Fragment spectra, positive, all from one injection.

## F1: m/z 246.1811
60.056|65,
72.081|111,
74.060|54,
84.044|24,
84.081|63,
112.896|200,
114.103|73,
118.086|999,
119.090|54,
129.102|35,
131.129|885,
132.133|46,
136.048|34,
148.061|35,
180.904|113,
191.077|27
Tentative composition C11H24N3O3+. Retention 14 s.

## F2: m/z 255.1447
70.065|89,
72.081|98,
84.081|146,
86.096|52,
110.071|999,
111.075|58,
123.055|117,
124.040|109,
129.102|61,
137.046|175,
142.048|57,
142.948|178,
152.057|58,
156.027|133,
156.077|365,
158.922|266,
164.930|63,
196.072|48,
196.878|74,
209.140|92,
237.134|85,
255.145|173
Tentatively histidyl-dl-valine, CC(C)C(NC(=O)C(N)Cc1cnc[nH]1)C(=O)O or a related isomer (C11H18N4O3, [M+H]+). Class: Carboxylic acids and derivatives. Retention 16 s.
Peak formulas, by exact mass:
- 255.145 C11H19N4O3+ precursor
- 237.134 C11H17N4O2+ (loss of H2O)
- 209.140 C10H17N4O+ (loss of CH2O2)
- 196.072 C8H10N3O3+ (loss of C3H9N)
- 156.077 C6H10N3O2+ (loss of C5H9NO)
- 137.046 C5H5N4O+
- 129.102 C6H13N2O+
- 124.040 C6H6NO2+
- 123.055 C6H7N2O+
- 110.071 C5H8N3+
- 86.096 C5H12N+
- 84.081 C5H10N+
- 72.081 C4H10N+
- 70.065 C4H8N+

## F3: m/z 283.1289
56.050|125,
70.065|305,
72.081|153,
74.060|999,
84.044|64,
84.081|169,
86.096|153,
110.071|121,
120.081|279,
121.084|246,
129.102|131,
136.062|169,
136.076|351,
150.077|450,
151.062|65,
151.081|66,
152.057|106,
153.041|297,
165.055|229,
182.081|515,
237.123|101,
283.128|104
Tentatively Thr-Tyr, CC(O)C(N)C(=O)NC(Cc1ccc(O)cc1)C(=O)O or a related isomer (C13H18N2O5, [M+H]+). Class: Carboxylic acids and derivatives. Retention 28 s.
Structure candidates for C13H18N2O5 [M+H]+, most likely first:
- Thr-Tyr, CC(O)C(N)C(=O)NC(Cc1ccc(O)cc1)C(=O)O (0.59)
- not listed (0.41)
Peak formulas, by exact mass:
- 283.128 C13H19N2O5+ precursor
- 237.123 C12H17N2O3+ (loss of CH2O2)
- 182.081 C9H12NO3+
- 165.055 C9H9O3+
- 136.076 C8H10NO+
- 129.102 C6H13N2O+
- 120.081 C8H10N+
- 86.096 C5H12N+
- 84.081 C5H10N+
- 84.044 C4H6NO+
- 74.060 C3H8NO+
- 72.081 C4H10N+
- 70.065 C4H8N+
- 56.050 C3H6N+

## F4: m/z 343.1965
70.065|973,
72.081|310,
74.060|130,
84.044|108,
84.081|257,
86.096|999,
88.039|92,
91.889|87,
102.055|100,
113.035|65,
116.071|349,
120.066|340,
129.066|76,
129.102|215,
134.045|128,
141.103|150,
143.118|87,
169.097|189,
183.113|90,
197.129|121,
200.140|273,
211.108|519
Ion C15H27N4O5+, likely [M+H]+ of C15H26N4O5; structure open. A better scan would help confirm this. Retention 103 s.
Structure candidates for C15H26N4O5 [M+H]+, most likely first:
- Leu-Asn-Pro, CC(C)CC(N)C(=O)NC(CC(N)=O)C(=O)N1CCCC1C(=O)O (0.13)
- not listed (0.87)
Peak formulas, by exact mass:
- 211.108 C10H15N2O3+
- 200.140 C9H18N3O2+
- 197.129 C10H17N2O2+
- 183.113 C9H15N2O2+
- 169.097 C8H13N2O2+
- 143.118 C7H15N2O+
- 141.103 C7H13N2O+
- 134.045 C4H8NO4+
- 129.102 C6H13N2O+
- 129.066 C5H9N2O2+
- 120.066 C4H10NO3+
- 116.071 C5H10NO2+
- 113.035 C4H5N2O2+
- 102.055 C4H8NO2+
- 88.039 C3H6NO2+
- 86.096 C5H12N+
- 84.081 C5H10N+
- 84.044 C4H6NO+
- 74.060 C3H8NO+
- 72.081 C4H10N+
- 70.065 C4H8N+

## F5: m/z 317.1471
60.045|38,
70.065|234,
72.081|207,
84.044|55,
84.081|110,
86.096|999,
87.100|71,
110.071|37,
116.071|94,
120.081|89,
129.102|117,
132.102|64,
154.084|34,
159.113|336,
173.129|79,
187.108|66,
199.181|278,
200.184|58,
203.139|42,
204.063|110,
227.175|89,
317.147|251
Likely H-Tyr-Leu-OH, CC(C)CC(NC(=O)C(N)Cc1ccc(O)cc1)C(=O)O or a close isomer (C15H22N2O4, [M+Na]+). Class: Carboxylic acids and derivatives. This ion alone may not settle the call. Retention 120 s.
Peak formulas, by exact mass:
- 317.147 C15H22N2NaO4+ precursor
- 204.063 C9H11NNaO3+
- 203.139 C9H19N2O3+
- 187.108 C8H15N2O3+
- 173.129 C8H17N2O2+
- 159.113 C7H15N2O2+
- 132.102 C6H14NO2+
- 129.102 C6H13N2O+
- 120.081 C8H10N+
- 116.071 C5H10NO2+
- 86.096 C5H12N+
- 84.081 C5H10N+
- 84.044 C4H6NO+
- 72.081 C4H10N+
- 70.065 C4H8N+

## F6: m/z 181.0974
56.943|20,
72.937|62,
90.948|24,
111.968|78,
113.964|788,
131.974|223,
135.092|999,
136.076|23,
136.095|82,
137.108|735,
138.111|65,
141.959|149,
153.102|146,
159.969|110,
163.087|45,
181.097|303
Tentative composition C9H13N2O2+. Retention 148 s.
Peak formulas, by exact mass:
- 181.097 C9H13N2O2+ precursor
- 163.087 C9H11N2O+ (loss of H2O)
- 153.102 C8H13N2O+ (loss of CO)
- 137.108 C8H13N2+ (loss of CO2)
- 135.092 C8H11N2+ (loss of CH2O2)

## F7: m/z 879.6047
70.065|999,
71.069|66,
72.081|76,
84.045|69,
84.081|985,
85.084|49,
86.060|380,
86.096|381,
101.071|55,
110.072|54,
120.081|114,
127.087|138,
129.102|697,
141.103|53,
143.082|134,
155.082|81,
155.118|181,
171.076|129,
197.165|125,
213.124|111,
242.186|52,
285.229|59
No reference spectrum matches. Formula: undetermined. Fragments with one fitting formula: 171.076 C7H11N2O3+, 155.118 C8H15N2O+, 155.082 C7H11N2O2+, 143.082 C6H11N2O2+, 141.103 C7H13N2O+, 129.102 C6H13N2O+, 127.087 C6H11N2O+, 120.081 C8H10N+, 110.072 C5H8N3+, 101.071 C4H9N2O+, 86.096 C5H12N+, 86.060 C4H8NO+, 84.081 C5H10N+, 84.045 C4H6NO+, 72.081 C4H10N+, 70.065 C4H8N+. Possible markers: 86.096 (leucine or isoleucine immonium), 84.081 (lysine or pipecolate immonium), 70.065 (proline immonium). Retention 150 s.

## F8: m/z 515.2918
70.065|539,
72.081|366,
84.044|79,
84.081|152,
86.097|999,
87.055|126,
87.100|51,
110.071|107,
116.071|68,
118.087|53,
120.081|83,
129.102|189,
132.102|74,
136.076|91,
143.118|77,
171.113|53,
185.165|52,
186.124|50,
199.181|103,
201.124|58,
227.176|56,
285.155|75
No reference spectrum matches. Ranked ion formulas (unconfirmed): C20H43N4O11+ (score 0.33, explains 100%). Fragments with one fitting formula: 171.113 C8H15N2O2+, 143.118 C7H15N2O+, 136.076 C8H10NO+, 132.102 C6H14NO2+, 129.102 C6H13N2O+, 120.081 C8H10N+, 118.087 C5H12NO2+, 116.071 C5H10NO2+, 110.071 C5H8N3+, 87.055 C3H7N2O+, 86.097 C5H12N+, 84.081 C5H10N+, 84.044 C4H6NO+, 72.081 C4H10N+, 70.065 C4H8N+. Possible markers: 86.097 (leucine or isoleucine immonium), 84.081 (lysine or pipecolate immonium), 70.065 (proline immonium). Retention 155 s.

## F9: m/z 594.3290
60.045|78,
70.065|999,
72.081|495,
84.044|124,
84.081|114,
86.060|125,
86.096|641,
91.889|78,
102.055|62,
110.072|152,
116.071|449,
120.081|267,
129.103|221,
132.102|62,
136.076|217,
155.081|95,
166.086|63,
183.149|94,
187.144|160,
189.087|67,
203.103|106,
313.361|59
Tentative composition C32H44N5O6+. The call may need more than this one scan. Retention 174 s.
Peak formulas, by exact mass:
- 203.103 C8H15N2O4+
- 189.087 C7H13N2O4+
- 187.144 C9H19N2O2+
- 183.149 C10H19N2O+
- 166.086 C9H12NO2+
- 155.081 C7H11N2O2+
- 136.076 C8H10NO+
- 132.102 C6H14NO2+
- 129.103 C6H13N2O+
- 120.081 C8H10N+
- 116.071 C5H10NO2+
- 110.072 C5H8N3+
- 102.055 C4H8NO2+
- 86.096 C5H12N+
- 86.060 C4H8NO+
- 84.081 C5H10N+
- 84.044 C4H6NO+
- 72.081 C4H10N+
- 70.065 C4H8N+
- 60.045 C2H6NO+

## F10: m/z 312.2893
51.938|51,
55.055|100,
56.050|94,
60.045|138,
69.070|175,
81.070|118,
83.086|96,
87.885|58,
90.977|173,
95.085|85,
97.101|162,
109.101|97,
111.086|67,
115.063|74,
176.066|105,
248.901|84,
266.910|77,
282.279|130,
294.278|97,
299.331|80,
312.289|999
Ion C19H38NO2+, likely [M+H]+ of C19H37NO2; structure open. Retention 294 s.
Peak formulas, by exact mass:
- 312.289 C19H38NO2+ precursor
- 282.279 C18H36NO+ (loss of CH2O)
- 109.101 C8H13+
- 97.101 C7H13+
- 95.085 C7H11+
- 83.086 C6H11+
- 81.070 C6H9+
- 69.070 C5H9+
- 60.045 C2H6NO+
- 56.050 C3H6N+
- 55.055 C4H7+

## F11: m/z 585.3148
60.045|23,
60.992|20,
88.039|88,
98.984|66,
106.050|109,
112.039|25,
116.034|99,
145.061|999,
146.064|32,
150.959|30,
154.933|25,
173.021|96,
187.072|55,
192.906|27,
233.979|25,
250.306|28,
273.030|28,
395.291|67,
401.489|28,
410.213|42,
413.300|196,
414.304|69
Ion C25H50N2O11P+, likely [M+H]+ of C25H49N2O11P; structure open. Class: Carboxylic acids and derivatives. Retention 300 s.
Structure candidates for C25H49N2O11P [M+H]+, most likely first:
- CC(C)CCCCCCCCCCCC(O)CC(=O)NCC(=O)NC(COP(=O)(O)OCC(O)CO)C(=O)O (in silico) (0.15)
- not listed (0.85)
Peak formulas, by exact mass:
- 413.300 C22H41N2O5+
- 395.291 C22H39N2O4+
- 187.072 C7H11N2O4+
- 173.021 C3H10O6P+
- 145.061 C5H9N2O3+
- 116.034 C4H6NO3+
- 106.050 C3H8NO3+
- 98.984 H4O4P+
- 88.039 C3H6NO2+

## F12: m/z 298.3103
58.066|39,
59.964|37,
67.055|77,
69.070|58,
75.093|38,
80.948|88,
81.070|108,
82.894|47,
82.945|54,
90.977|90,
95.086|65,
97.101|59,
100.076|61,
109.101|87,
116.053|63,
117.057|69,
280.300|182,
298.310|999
Ion C19H40NO+, likely [M+H]+ of C19H39NO; structure open. Retention 325 s.
Peak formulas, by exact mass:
- 298.310 C19H40NO+ precursor
- 280.300 C19H38N+ (loss of H2O)
- 109.101 C8H13+
- 100.076 C5H10NO+
- 97.101 C7H13+
- 95.086 C7H11+
- 81.070 C6H9+
- 69.070 C5H9+
- 67.055 C5H7+
- 58.066 C3H8N+

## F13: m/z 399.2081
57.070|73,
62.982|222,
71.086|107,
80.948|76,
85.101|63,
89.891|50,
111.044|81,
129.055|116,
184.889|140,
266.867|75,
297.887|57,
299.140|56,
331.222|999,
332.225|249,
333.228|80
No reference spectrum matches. Formula: undetermined. Fragments with one fitting formula: 129.055 C6H9O3+, 111.044 C6H7O2+, 85.101 C6H13+, 71.086 C5H11+, 57.070 C4H9+. Retention 378 s.

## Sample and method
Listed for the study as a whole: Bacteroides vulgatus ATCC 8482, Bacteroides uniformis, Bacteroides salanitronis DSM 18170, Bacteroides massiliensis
MS platform: Q Exactive
Preparation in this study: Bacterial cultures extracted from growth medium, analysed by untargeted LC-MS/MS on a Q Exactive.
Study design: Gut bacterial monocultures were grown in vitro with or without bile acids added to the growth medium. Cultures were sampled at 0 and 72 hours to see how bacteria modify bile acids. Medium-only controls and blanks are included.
This injection: time: 72 h; strain: G000012845 | Parabacteroides distasonis CL03T12C09; material: bacterial culture; treatment: no bile acids (control)
Study: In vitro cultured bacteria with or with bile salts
Keywords: Bile acids, Mono-culture
Repository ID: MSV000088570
